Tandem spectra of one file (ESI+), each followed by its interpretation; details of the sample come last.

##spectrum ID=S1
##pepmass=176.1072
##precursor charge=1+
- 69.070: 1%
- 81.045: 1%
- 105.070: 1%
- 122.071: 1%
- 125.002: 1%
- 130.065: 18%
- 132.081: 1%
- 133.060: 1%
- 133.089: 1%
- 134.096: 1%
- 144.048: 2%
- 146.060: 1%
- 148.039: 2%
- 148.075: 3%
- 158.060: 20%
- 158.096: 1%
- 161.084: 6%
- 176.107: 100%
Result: The ion is C11H14NO+. RT 1.3 min.
Peaks: 69.070 C5H9+ | 130.065 C9H8N+ | 132.081 C9H10N+ | 146.060 C9H8NO+ | 148.075 C9H10NO+ | 158.096 C11H12N+ | 161.084 C10H11NO+• | 176.107 precursor

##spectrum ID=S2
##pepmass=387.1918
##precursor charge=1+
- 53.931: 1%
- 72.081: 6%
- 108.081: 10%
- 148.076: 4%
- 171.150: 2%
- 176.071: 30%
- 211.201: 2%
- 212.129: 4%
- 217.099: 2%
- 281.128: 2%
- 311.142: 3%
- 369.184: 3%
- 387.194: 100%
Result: By mass alone: 171.150 C9H19N2O+, 108.081 C7H10N+, 72.081 C4H10N+. Candidate ion formulas, none certain: C13H33N4O5P2+ (83% of fragment height). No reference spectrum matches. RT 1.4 min.

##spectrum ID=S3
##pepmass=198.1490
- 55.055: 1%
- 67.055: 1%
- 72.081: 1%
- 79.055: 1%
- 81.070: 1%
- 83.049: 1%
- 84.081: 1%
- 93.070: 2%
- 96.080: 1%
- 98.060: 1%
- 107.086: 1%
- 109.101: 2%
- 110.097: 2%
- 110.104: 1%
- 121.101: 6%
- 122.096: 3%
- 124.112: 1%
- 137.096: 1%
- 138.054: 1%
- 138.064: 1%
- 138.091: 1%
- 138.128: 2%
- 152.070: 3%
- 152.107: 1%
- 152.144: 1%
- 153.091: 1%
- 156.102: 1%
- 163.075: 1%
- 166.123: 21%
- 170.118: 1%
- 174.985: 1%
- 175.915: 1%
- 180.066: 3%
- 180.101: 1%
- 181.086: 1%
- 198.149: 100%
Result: Likely formula C11H19NO2 ([M+H]+, ion C11H20NO2+). RT 1.4 min.
Peaks: 67.055 C5H7+ | 81.070 C6H9+ | 83.049 C5H7O+ | 84.081 C5H10N+ | 93.070 C7H9+ | 98.060 C5H8NO+ | 107.086 C8H11+ | 109.101 C8H13+ | 110.097 C7H12N+ | 122.096 C8H12N+ | 124.112 C8H14N+ | 137.096 C9H13O+ | 138.091 C8H12NO+ | 138.128 C9H16N+ | 152.107 C9H14NO+ | 152.144 C10H18N+ | 153.091 C9H13O2+ | 166.123 C10H16NO+ | 170.118 C9H16NO2+ | 198.149 precursor

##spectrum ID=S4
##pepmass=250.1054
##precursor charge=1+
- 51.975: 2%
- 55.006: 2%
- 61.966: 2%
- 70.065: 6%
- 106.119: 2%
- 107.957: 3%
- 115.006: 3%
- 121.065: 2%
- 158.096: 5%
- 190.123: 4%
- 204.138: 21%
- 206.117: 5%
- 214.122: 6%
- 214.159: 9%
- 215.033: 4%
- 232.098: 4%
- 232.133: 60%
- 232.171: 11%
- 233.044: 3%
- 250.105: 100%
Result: The ion is C11H17NNaO4+. This ion alone may not settle the call. RT 1.4 min.

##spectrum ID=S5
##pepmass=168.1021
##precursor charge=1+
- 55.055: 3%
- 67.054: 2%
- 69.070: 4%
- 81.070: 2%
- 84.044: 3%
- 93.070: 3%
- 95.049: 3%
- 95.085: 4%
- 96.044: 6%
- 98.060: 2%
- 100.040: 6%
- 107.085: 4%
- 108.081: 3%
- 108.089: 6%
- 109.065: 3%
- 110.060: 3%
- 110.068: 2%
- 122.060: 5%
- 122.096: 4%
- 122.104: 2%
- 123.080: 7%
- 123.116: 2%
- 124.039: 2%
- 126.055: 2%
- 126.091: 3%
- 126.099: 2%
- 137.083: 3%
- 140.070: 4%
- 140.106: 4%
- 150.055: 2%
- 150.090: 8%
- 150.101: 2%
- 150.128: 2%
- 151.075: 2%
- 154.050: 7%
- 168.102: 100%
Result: The ion is C9H14NO2+. RT 1.5 min.
Chance of each structure for C9H13NO2 [M+H]+: pyrithyldione, CCC1(CC)C(=O)C=CN=C1O, p=14% | not listed, p=86%
Peaks: 55.055 C4H7+ | 67.054 C5H7+ | 69.070 C5H9+ | 81.070 C6H9+ | 84.044 C4H6NO+ | 93.070 C7H9+ | 95.049 C6H7O+ | 95.085 C7H11+ | 96.044 C5H6NO+ | 98.060 C5H8NO+ | 100.040 C4H6NO2+ | 107.085 C8H11+ | 108.081 C7H10N+ | 109.065 C7H9O+ | 110.060 C6H8NO+ | 122.060 C7H8NO+ | 122.096 C8H12N+ | 124.039 C6H6NO2+ | 126.055 C6H8NO2+ | 126.091 C7H12NO+ | 137.083 C8H11NO+• | 140.070 C7H10NO2+ | 140.106 C8H14NO+ | 151.075 C9H11O2+ | 168.102 precursor

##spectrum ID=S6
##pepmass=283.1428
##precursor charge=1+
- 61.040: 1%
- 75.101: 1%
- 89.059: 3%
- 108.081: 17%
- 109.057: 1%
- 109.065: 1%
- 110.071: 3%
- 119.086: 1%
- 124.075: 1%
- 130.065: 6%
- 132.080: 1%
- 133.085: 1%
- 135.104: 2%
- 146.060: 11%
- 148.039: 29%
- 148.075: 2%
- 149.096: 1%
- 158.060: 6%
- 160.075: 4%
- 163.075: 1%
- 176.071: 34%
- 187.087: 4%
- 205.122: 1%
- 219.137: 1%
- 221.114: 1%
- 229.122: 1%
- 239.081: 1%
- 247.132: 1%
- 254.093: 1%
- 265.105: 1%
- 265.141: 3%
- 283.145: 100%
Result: Likely formula C17H18N2O2 ([M+H]+, ion C17H19N2O2+). RT 1.5 min.
Peaks: 108.081 C7H10N+ | 109.065 C7H9O+ | 130.065 C9H8N+ | 132.080 C9H10N+ | 146.060 C9H8NO+ | 148.039 C8H6NO2+ | 158.060 C10H8NO+ | 160.075 C10H10NO+ | 163.075 C10H11O2+ | 176.071 C10H10NO2+ | 187.087 C11H11N2O+ | 283.145 precursor

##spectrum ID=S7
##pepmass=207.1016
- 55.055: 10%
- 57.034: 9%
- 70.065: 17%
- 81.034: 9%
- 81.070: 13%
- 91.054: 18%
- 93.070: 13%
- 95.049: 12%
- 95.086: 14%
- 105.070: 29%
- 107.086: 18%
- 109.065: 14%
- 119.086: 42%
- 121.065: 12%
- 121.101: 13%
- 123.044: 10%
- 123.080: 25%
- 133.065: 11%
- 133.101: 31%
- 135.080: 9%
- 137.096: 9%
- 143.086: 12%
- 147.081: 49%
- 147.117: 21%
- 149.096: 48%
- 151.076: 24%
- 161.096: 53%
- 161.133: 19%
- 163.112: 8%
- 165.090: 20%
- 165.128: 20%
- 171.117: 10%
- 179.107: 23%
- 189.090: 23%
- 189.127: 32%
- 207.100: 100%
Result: Losses from the precursor: H2O to 189.090, CO to 179.107, CH2O2 to 161.096, C2H4O2 to 147.081. By mass alone: 163.112 C11H15O+, 151.076 C9H11O2+, 149.096 C10H13O+, 143.086 C11H11+, 137.096 C9H13O+, 123.044 C7H7O2+, 121.065 C8H9O+, 119.086 C9H11+, 109.065 C7H9O+, 107.086 C8H11+, 105.070 C8H9+, 95.086 C7H11+, 95.049 C6H7O+, 93.070 C7H9+, 91.054 C7H7+, 81.070 C6H9+, 81.034 C5H5O+, 70.065 C4H8N+, 57.034 C3H5O+, 55.055 C4H7+. Often a marker: 91.054 (benzyl or tropylium), 70.065 (proline immonium); isomers are possible. Formula: undetermined. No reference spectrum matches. RT 1.8 min.

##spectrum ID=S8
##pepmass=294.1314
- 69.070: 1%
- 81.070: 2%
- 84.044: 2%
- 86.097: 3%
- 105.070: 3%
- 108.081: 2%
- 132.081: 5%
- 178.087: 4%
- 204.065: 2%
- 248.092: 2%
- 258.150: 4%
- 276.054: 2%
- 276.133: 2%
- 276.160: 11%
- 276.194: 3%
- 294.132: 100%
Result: The ion is C13H21NNaO5+. This ion alone may not settle the call. RT 1.9 min.

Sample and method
Source given for the study: environmental samples
Instrument: Q Exactive
Method: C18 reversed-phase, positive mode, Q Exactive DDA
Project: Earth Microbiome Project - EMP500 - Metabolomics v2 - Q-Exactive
